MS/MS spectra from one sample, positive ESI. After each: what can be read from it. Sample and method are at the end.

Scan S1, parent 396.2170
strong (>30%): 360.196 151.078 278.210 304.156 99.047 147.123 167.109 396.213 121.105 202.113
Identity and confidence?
Losses from the precursor: 2 H2O to 360.196. tR 3.7 min.

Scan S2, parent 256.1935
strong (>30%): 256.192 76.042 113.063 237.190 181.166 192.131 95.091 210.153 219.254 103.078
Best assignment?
Ion formula probably C14H26NO3+. A better scan would help confirm this. Much of the strong signal is not assigned to this ion. tR 3.9 min.

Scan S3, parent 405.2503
strong (>30%): 387.240 [C20H35O7+ (H2O lost)] 388.243 217.146 [C11H21O4+] 227.130 [C12H19O4+] 125.098 [C8H13O+]
medium (5-30%): 245.140 [C12H21O5+] 369.229 [C20H33O6+ (2 H2O lost)] 193.122 171.104 [C9H15O3+] 189.115 [C9H17O4+]
Which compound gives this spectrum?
Ion formula probably C20H37O8+. tR 4.2 min.

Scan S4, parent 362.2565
strong (>30%): 326.236 [C18H32NO4+ (2 H2O lost)] 344.247 [C18H34NO5+ (H2O lost)] 163.079
medium (5-30%): 327.237 251.203 [C16H27O2+] 308.223 [C18H30NO3+ (3 H2O lost)] 324.218 164.081 125.099 [C8H13O+] 249.189 [C16H25O2+]
What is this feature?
Ion formula probably C18H36NO6+. (p = 0.59). tR 3.6 min.
Possible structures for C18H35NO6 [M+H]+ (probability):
- 0.13 Broussonetine E, O=C(CCCO)CCCCCCCCC(O)C1NC(CO)C(O)C1O
- 0.09 Broussonetine F, O=C(CCCCO)CCCCCCCC(O)C1NC(CO)C(O)C1O
- 0.78 not listed

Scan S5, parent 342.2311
strong (>30%): 324.220 [C18H30NO4+ (H2O lost)] 326.235 342.231 [C18H32NO5+ (precursor)] 228.127 [C11H18NO4+] 163.078 [C10H11O2+] 249.187 [C16H25O2+ (C2H7NO3 lost)] 171.105
medium (5-30%): 251.203 [C16H27O2+ (C2H5NO3 lost)] 268.194 [C15H26NO3+ (C3H6O2 lost)] 200.131 [C10H18NO3+]
What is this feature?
Likely formula C18H31NO5 ([M+H]+, ion C18H32NO5+). A better scan would help confirm this. (p = 0.81). tR 4.5 min.

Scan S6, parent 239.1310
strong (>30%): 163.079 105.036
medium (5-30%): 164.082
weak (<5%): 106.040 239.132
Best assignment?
The ion is C13H19O4+. A better scan would help confirm this. Much of the strong signal is not assigned to this ion. tR 4.0 min.

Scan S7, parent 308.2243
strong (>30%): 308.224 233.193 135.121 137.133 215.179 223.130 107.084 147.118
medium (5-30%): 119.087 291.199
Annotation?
Ion formula probably C18H30NO3+. tR 3.9 min.

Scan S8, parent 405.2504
strong (>30%): 387.241 [C20H35O7+ (H2O lost)] 245.141 [C12H21O5+] 217.145 [C11H21O4+] 125.099 171.102 [C9H15O3+] 388.243 227.130 [C12H19O4+] 369.228 [C20H33O6+ (2 H2O lost)] 97.104
medium (5-30%): 189.114 [C9H17O4+]
Which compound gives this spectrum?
Ion formula probably C20H37O8+. tR 4.2 min.

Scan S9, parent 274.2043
strong (>30%): 256.194 [C14H26NO3+ (H2O lost)] 163.151 [C12H19+]
medium (5-30%): 76.041 [C2H6NO2+] 257.193 239.166 [C14H23O3+ (H2O + NH3 lost)] 181.160 [C12H21O+ (C2H7NO3 lost)] 172.072 111.083 [C7H11O+] 137.140 135.011
Identity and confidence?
Ion formula probably C14H28NO4+. (p = 0.59). tR 3.8 min.
Possible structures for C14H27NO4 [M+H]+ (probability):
- 0.11 2-(12-hydroxydodecanoylamino)acetic acid, O=C(O)CNC(=O)CCCCCCCCCCCO
- 0.05 2-(10-hydroxydodecanoylamino)acetic acid, CCC(O)CCCCCCCCC(=O)NCC(=O)O
- 0.05 2-(9-hydroxydodecanoylamino)acetic acid, CCCC(O)CCCCCCCC(=O)NCC(=O)O
- 0.04 2-(11-hydroxydodecanoylamino)acetic acid, CC(O)CCCCCCCCCC(=O)NCC(=O)O
- 0.75 not listed

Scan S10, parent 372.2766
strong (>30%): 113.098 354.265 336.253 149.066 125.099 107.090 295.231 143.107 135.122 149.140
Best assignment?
Ion formula probably C20H38NO5+. Much of the strong signal is not assigned to this ion. tR 4.3 min.

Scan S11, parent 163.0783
strong (>30%): 163.078 [C10H11O2+ (precursor)] 105.036 [C7H5O+ (C3H6O lost)]
medium (5-30%): 106.038 135.062 93.069 [C7H9+ (C3H2O2 lost)] 91.053 [C7H7+ (C3H4O2 lost)]
weak (<5%): 88.113 145.125 147.122 160.979
What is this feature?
Ion formula probably C10H11O2+. A better scan would help confirm this. (p = 0.68). tR 4.1 min.
Possible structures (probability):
- 0.24 Allyl benzoate, C=CCOC(=O)c1ccccc1 as [M+H]+
- 0.07 Benzoylacetone, CC(=O)CC(=O)c1ccccc1 as [M+H]+
- 0.04 3-hydroxypropyl benzoate, O=C(OCCCO)c1ccccc1 as [M+H-H2O]+
- 0.65 not listed

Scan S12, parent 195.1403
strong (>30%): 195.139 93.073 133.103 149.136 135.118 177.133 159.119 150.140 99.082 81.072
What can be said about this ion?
Ion formula probably C12H19O2+. tR 4.2 min.

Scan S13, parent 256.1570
strong (>30%): 163.077 [C10H11O2+ (C3H11NO2 lost)] 239.131 [C13H19O4+ (NH3 lost)]
medium (5-30%): 105.037 117.094 240.135 164.083 202.193 169.084 237.194 179.081
Identity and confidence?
Ion formula probably C13H22NO4+. (p = 0.57). tR 4.1 min.

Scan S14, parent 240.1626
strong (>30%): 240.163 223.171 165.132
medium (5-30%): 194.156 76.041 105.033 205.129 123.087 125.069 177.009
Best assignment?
Ion formula probably C13H22NO3+. A better scan would help confirm this. Much of the strong signal is not assigned to this ion. tR 3.8 min.

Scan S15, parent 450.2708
strong (>30%): 245.141 [C12H21O5+] 171.103 [C9H15O3+] 227.130 [C12H19O4+]
medium (5-30%): 415.233 [C21H35O8+ (H2O + NH3 lost)] 397.221 [C21H33O7+ (2 H2O + NH3 lost)] 416.239 189.116 245.180 97.104 228.132
What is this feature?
Ion formula probably C21H40NO9+. tR 4.3 min.

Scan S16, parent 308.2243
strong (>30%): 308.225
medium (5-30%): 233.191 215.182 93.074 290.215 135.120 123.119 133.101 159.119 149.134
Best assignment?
The ion is C18H30NO3+. tR 3.8 min.

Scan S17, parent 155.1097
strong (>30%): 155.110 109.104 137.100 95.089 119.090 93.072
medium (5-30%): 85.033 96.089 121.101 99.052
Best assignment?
Losses from the precursor: H2O to 137.100, CH2O2 to 109.104, C2H4O2 to 95.089. Small ions: 93.072 C7H9+. tR 3.7 min.

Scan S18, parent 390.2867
strong (>30%): 354.266 [C20H36NO4+ (2 H2O lost)] 352.251
medium (5-30%): 279.236 [C18H31O2+] 336.255 [C20H34NO3+ (3 H2O lost)] 355.270 109.105 277.222 370.264 161.136 353.256
What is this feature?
Ion formula probably C20H40NO6+. (p = 0.54). tR 3.7 min.
Possible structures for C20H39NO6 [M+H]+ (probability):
- 0.15 sphingofungin B, CCCCCCC(O)CCCCCCC=CC(O)C(O)C(O)C(N)C(=O)O
- 0.85 not listed

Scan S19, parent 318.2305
strong (>30%): 300.221 [C16H30NO4+ (H2O lost)] 282.208 [C16H28NO3+ (2 H2O lost)] 243.198 [C14H27O3+ (C2H5NO2 lost)] 301.223
medium (5-30%): 283.209 189.165 [C14H21+] 207.175 [C14H23O+] 95.089 225.187 [C14H25O2+ (C2H7NO3 lost)] 149.062 [C9H9O2+]
Annotation?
Ion formula probably C16H32NO5+. (p = 0.59). tR 3.7 min.

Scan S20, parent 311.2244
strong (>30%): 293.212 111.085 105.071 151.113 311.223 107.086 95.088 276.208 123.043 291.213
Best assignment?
Ion formula probably C18H31O4+. tR 4.5 min.

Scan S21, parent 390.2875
strong (>30%): 354.266 [C20H36NO4+ (2 H2O lost)] 355.271 336.256 [C20H34NO3+ (3 H2O lost)] 279.234 [C18H31O2+]
medium (5-30%): 352.251 261.226 [C18H29O+] 372.275 [C20H38NO5+ (H2O lost)] 95.089 390.285 [C20H40NO6+ (precursor)] 243.211 [C18H27+]
What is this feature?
Ion formula probably C20H40NO6+. (p = 0.59). tR 3.8 min.
Possible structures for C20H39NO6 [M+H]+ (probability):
- 0.38 sphingofungin B, CCCCCCC(O)CCCCCCC=CC(O)C(O)C(O)C(N)C(=O)O
- 0.62 not listed

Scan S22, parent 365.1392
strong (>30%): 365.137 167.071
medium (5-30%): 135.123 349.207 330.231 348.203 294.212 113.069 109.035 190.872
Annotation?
The ion is C20H22NaO5+. This ion alone may not settle the call. Much of the strong signal is not assigned to this ion. tR 4.1 min.

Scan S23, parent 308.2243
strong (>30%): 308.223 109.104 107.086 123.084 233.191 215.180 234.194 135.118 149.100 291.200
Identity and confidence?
Ion formula probably C18H30NO3+. tR 3.9 min.

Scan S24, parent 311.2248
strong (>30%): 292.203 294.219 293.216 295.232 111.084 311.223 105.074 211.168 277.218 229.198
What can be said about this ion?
Ion formula probably C18H31O4+. Much of the strong signal is not assigned to this ion. tR 4.5 min.

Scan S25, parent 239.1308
strong (>30%): 163.078 [C10H11O2+ (C3H8O2 lost)] 105.036 [C7H5O+]
medium (5-30%): 164.081 163.106 106.039 228.110 136.993 221.118 [C13H17O3+ (H2O lost)] 179.112 205.117
Which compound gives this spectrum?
Ion formula probably C13H19O4+. (p = 0.54). tR 4.0 min.

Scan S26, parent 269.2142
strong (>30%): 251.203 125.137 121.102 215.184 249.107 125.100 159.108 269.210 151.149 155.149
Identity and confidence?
Ion formula probably C16H29O3+. Much of the strong signal is not assigned to this ion. tR 4.4 min.

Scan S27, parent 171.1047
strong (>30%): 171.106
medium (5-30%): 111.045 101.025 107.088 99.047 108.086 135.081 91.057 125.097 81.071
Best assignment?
Losses from the precursor: CH2O2 + H2O to 107.088. tR 4.1 min.

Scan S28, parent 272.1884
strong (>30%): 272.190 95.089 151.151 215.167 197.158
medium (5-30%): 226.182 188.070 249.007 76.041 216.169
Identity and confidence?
Ion formula probably C14H26NO4+. A better scan would help confirm this. Much of the strong signal is not assigned to this ion. tR 4.0 min.

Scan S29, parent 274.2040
strong (>30%): 256.194 [C14H26NO3+ (H2O lost)] 76.041 [C2H6NO2+]
medium (5-30%): 163.152 111.080 [C7H11O+] 257.195 181.166 76.074 192.101 97.102 [C7H13+] 255.181
What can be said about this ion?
Likely formula C14H27NO4 ([M+H]+, ion C14H28NO4+). (p = 0.71). tR 3.8 min.
Possible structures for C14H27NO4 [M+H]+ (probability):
- 0.08 2-(9-hydroxydodecanoylamino)acetic acid, CCCC(O)CCCCCCCC(=O)NCC(=O)O
- 0.06 2-(10-hydroxydodecanoylamino)acetic acid, CCC(O)CCCCCCCCC(=O)NCC(=O)O
- 0.05 3-hydroxylauroyl glycine, CCCCCCCCCC(O)CC(=O)NCC(=O)O (in silico)
- 0.81 not listed

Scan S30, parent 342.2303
strong (>30%): 326.236 251.204 [C16H27O2+ (C2H5NO3 lost)] 163.077 [C10H11O2+] 308.226 240.163 [C13H22NO3+]
medium (5-30%): 76.041 [C2H6NO2+] 269.214 [C16H29O3+ (C2H3NO2 lost)] 233.192 [C16H25O+] 109.103 [C8H13+] 260.151 [C12H22NO5+ (C6H10 lost)]
Which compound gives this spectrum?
Ion formula probably C18H32NO5+. (p = 0.87). tR 4.1 min.

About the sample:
Sample origin: Homo sapiens
Instrument: maXis
Preparation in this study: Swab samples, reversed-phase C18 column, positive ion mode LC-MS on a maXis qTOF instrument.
Method: C18 column, positive mode, maXis
Material: swab, ear
Data set: Surferbiome Morocco
Keywords: surferbiome, americangut
